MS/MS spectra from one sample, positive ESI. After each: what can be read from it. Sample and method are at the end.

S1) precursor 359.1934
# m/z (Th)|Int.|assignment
189.0868|100.00|C7H13N2O4+
86.0603|99.22|C4H8NO+
141.1041|26.25|
86.0950|24.41|
143.1194|24.41|C7H15N2O+
169.1016|18.12|C13H13+
127.0889|15.22|
84.0809|14.31|C5H10N+
132.1005|13.51|
197.1280|12.60|C10H17N2O2+
Call: Ion C15H27N4O6+, likely [M+H]+ of C15H26N4O6; structure open. Likely class: Carboxylic acids and derivatives. This scan alone may not settle the call. tR 79 s.
Structure candidates for C15H26N4O6 [M+H]+, most likely first: CC(C)CC(NC(=O)CN)C(=O)N1CC(O)CC1C(=O)NCC(=O)O (in silico) (0.08) | CCC(C)C(NC(=O)CN)C(=O)N1CC(O)CC1C(=O)NCC(=O)O (in silico) (0.03) | none of these (0.89)

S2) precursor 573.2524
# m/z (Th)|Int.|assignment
387.1870|100.00|
171.0782|99.22|C7H11N2O3+
217.1197|90.43|
416.1841|41.92|C21H26N3O6+
274.1396|38.72|
284.1269|34.13|
189.0856|24.72|
86.0605|15.42|C4H8NO+
245.1129|14.78|
159.0780|14.65|C6H11N2O3+
Call: Ion C23H37N6O11+, likely [M+H]+ of C23H36N6O11; structure open. Likely class: Carboxylic acids and derivatives. This scan alone may not settle the call. tR 64 s.
Structure candidates for C23H36N6O11 [M+H]+, most likely first: CC(O)C(NC(=O)C1CCCN1C(=O)CNC(=O)C1CC(O)CN1C(=O)C(CCC(=O)O)NC(=O)CN)C(=O)O (in silico) (0.13) | none of these (0.87)

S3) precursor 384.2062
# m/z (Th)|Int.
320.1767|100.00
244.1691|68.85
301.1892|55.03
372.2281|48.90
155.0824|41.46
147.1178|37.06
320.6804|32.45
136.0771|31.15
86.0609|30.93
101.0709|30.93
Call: Small ions: 147.1178 C11H15+, 136.0771 C8H10NO+, 101.0709 C4H9N2O+, 86.0609 C4H8NO+. Commonly read as 136.0771 (tyrosine immonium), though other structures fit. tR 65 s.

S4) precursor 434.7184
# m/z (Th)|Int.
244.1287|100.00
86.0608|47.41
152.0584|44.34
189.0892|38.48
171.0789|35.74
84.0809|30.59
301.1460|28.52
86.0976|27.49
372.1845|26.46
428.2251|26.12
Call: Small ions: 86.0976 C5H12N+, 86.0608 C4H8NO+, 84.0809 C5H10N+. Commonly read as 86.0976 (leucine or isoleucine immonium), 84.0809 (lysine or pipecolate immonium), though other structures fit. tR 62 s.

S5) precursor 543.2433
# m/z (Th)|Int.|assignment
187.1083|100.00|C8H15N2O3+
357.1783|53.76|
244.1318|37.62|
171.0799|37.38|C10H9N3+•
86.0617|28.17|
358.1803|24.89|
155.0819|20.46|C7H11N2O2+
245.1168|15.34|
129.1039|14.66|C6H13N2O+
199.1100|14.32|C12H13N3+•
Call: Ion C22H35N6O10+, likely [M+H]+ of C22H34N6O10; structure open. This scan alone may not settle the call. tR 65 s.

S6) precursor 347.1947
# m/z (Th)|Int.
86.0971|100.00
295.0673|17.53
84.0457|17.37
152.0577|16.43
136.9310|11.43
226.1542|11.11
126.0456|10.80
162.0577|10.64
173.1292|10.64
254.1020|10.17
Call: Small ions: 86.0971 C5H12N+, 84.0457 C4H6NO+. Commonly read as 86.0971 (leucine or isoleucine immonium), 84.0457 (glutamate or glutamine fragment), though other structures fit. tR 80 s.

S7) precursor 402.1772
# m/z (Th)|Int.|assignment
252.1236|100.00|
121.0651|69.19|C8H9O+
253.1271|29.20|
384.1643|22.35|
132.0671|18.21|C5H10NO3+
270.1313|15.43|
155.0830|14.88|C7H11N2O2+
385.1709|12.47|
187.1454|9.69|C9H19N2O2+
136.0630|9.08|C5H6N5+
Call: Tentative composition C19H24N5O5+. tR 59 s.
Structure candidates for C19H23N5O5 [M+H]+, most likely first: CC(Nc1ncnc2c1ncn2C1OC(CO)C(O)C1O)C(O)c1ccccc1 (0.22) | none of these (0.78)

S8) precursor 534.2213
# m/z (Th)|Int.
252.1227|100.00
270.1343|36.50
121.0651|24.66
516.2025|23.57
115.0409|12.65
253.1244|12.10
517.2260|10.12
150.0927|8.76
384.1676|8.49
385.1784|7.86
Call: Small ions: 150.0927 C9H12NO+. tR 60 s.

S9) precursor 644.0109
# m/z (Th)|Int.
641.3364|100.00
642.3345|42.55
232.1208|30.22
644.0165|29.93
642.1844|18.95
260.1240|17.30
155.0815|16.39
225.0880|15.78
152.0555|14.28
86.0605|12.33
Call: Small ions: 86.0605 C4H8NO+. tR 58 s.

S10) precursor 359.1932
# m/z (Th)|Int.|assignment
189.0885|100.00|C7H13N2O4+
86.0609|70.95|C4H8NO+
86.0968|48.56|C5H12N+
141.1027|38.09|C7H13N2O+
143.1171|27.44|
155.0839|24.91|
169.1372|21.20|
129.1025|18.68|C6H13N2O+
132.1019|17.79|C6H14NO2+
189.1234|15.16|C8H17N2O3+
Call: Ion C15H27N4O6+, likely [M+H]+ of C15H26N4O6; structure open. Likely class: Carboxylic acids and derivatives. This scan alone may not settle the call. tR 80 s.
Structure candidates for C15H26N4O6 [M+H]+, most likely first: CC(C)CC(NC(=O)CN)C(=O)N1CC(O)CC1C(=O)NCC(=O)O (in silico) (0.09) | CCC(C)C(NC(=O)CN)C(=O)N1CC(O)CC1C(=O)NCC(=O)O (in silico) (0.04) | none of these (0.87)

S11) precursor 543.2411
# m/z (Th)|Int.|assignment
187.1089|100.00|C8H15N2O3+
357.1801|63.04|
244.1323|35.47|
171.0767|33.79|C7H11N2O3+
155.0824|29.17|C7H11N2O2+
188.1160|20.09|C6H14N5O2+
173.0921|16.66|C7H13N2O3+
143.0850|16.30|C11H11+
129.1018|15.28|
415.1834|15.09|C17H27N4O8+
Call: Ion C22H35N6O10+, likely [M+H]+ of C22H34N6O10; structure open. This scan alone may not settle the call. tR 65 s.

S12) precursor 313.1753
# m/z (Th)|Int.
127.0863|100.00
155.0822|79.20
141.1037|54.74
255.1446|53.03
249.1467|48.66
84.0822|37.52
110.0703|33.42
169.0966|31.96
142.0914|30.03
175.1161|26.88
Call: Candidate ion formulas, none certain: C15H25N2O5+ 0.10. Small ions: 141.1037 C7H13N2O+, 84.0822 C5H10N+. Commonly read as 84.0822 (lysine or pipecolate immonium), though other structures fit. tR 64 s.

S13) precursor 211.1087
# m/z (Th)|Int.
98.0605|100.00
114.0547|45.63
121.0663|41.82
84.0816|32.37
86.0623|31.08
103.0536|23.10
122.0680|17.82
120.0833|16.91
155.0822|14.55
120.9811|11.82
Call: Candidate ion formulas, none certain: C10H15N2O3+ 0.17. Small ions: 121.0663 C8H9O+, 84.0816 C5H10N+. Commonly read as 84.0816 (lysine or pipecolate immonium), though other structures fit. tR 77 s.

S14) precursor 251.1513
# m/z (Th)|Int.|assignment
195.1131|100.00|C10H15N2O2+
110.0717|81.84|C5H8N3+
167.1187|48.27|C9H15N2O+
178.1335|29.22|C10H16N3+
194.1300|26.66|C10H16N3O+
251.1510|25.07|C12H19N4O2+ (precursor)
98.0615|17.00|C5H8NO+
166.1336|14.66|C9H16N3+
125.0725|13.33|C6H9N2O+
155.0831|13.04|C7H11N2O2+
Call: Ion C12H19N4O2+, likely [M+H]+ of C12H18N4O2; structure open. Likely class: Carboxylic acids and derivatives. tR 57 s.
Structure candidates for C12H18N4O2 [M+H]+, most likely first: Cyclo(histidyl-leucyl), CC(C)CC1NC(=O)C(Cc2cnc[nH]2)NC1=O (0.37) | none of these (0.63)

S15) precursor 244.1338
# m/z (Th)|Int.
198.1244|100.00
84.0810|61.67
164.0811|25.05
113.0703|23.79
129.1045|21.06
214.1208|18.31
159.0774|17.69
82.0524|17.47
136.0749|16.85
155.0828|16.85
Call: Small ions: 84.0810 C5H10N+. Commonly read as 84.0810 (lysine or pipecolate immonium), though other structures fit. tR 78 s.

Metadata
Source: Enterococcus faecium
MS platform: maXis
Study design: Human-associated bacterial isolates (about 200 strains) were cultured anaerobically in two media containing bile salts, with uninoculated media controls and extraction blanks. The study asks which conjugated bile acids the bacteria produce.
Time: 72 h anaerobic incubation
Material: bacterial culture
Strain: Enterococcus faecium ERV102
Medium: fecal culture medium with bile salts
Method: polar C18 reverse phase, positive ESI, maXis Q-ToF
Extract: methanol
Dataset: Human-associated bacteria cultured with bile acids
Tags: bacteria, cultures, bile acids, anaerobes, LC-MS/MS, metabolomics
